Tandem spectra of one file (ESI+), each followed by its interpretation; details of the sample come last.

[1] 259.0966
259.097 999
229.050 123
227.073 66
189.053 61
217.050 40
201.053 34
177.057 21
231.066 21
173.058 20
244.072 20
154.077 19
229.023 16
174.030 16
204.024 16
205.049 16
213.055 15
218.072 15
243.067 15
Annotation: Likely Xanthoxyletin, COc1c2c(cc3oc(=O)ccc13)OC(C)(C)C=C2 or a close isomer (C15H14O4, [M+H]+). Elutes at 551 s.

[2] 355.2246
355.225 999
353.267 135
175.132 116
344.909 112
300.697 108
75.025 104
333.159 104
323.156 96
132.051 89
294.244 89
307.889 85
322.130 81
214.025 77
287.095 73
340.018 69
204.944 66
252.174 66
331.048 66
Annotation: Composition C21H32NaO3+; not identified further. Another ion of the same compound would help confirm this. Elutes at 552 s.

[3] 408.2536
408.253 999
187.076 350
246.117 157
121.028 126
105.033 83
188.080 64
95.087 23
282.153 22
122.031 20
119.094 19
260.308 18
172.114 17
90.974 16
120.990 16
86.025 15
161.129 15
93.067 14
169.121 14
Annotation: Tentative composition C26H34NO3+. Elutes at 555 s.
Peak formulas, by exact mass: m/z 408.253 C26H34NO3+ precursor | m/z 187.076 C12H11O2+ | m/z 121.028 C7H5O2+ | m/z 105.033 C7H5O+

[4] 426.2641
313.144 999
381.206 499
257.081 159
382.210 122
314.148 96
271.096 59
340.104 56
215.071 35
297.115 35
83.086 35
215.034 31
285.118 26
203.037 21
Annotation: Tentative composition C26H36NO4+. A better scan would help confirm this. Elutes at 562 s.
Peak formulas, by exact mass: m/z 381.206 C24H29O4+ | m/z 313.144 C19H21O4+ | m/z 271.096 C16H15O4+ | m/z 257.081 C15H13O4+

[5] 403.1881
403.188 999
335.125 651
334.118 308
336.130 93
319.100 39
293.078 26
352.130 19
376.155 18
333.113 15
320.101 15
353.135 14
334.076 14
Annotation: C24H28NaO4+; most likely C24H28O4 as [M+Na]+. No structure assigned. Likely class: Coumarins and derivatives. Another ion of the same compound would help confirm this. Elutes at 562 s.
Peak formulas, by exact mass: m/z 403.188 C24H28NaO4+ precursor | m/z 335.125 C19H20NaO4+ | m/z 334.118 C19H19NaO4+•

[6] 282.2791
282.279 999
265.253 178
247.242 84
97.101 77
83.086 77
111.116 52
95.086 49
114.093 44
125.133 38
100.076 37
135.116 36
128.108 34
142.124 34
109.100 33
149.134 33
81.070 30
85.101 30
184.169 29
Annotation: A weak lead: FA 18:1 amide, C18H35NO, [M+H]+. Elutes at 563 s.
Peak formulas, by exact mass: m/z 282.279 C18H36NO+ precursor | m/z 265.253 C18H33O+ | m/z 247.242 C18H31+ | m/z 184.169 C11H22NO+ | m/z 128.108 C7H14NO+ | m/z 125.133 C9H17+ | m/z 111.116 C8H15+ | m/z 109.100 C8H13+ | m/z 100.076 C5H10NO+ | m/z 97.101 C7H13+ | m/z 95.086 C7H11+ | m/z 85.101 C6H13+ | m/z 83.086 C6H11+ | m/z 81.070 C6H9+

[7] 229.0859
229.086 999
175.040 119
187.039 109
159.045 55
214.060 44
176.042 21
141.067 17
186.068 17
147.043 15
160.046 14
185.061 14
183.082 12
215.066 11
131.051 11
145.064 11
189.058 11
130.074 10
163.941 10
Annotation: Composition C14H13O3+; not identified further. A better scan would help confirm this. Elutes at 563 s.

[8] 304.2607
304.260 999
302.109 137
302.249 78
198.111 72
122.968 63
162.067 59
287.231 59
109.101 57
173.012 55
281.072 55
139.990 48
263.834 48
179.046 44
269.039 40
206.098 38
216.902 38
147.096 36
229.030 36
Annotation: Composition C18H35NNaO+; not identified further. Another ion of the same compound would help confirm this. Elutes at 564 s.

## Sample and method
Species: Citrus sinensis
Acquired on: maXis 4G
Preparation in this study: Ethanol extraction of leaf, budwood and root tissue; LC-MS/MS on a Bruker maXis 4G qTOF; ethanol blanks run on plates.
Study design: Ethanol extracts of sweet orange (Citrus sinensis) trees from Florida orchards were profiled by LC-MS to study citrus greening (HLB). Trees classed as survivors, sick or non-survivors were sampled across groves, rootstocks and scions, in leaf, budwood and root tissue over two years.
This injection: setting: orchard grove; material: Roots; extract: ethanol; disease rating: 4; strain: Valencia scion; genotype: rootstock Swingle; health: Sick
Study: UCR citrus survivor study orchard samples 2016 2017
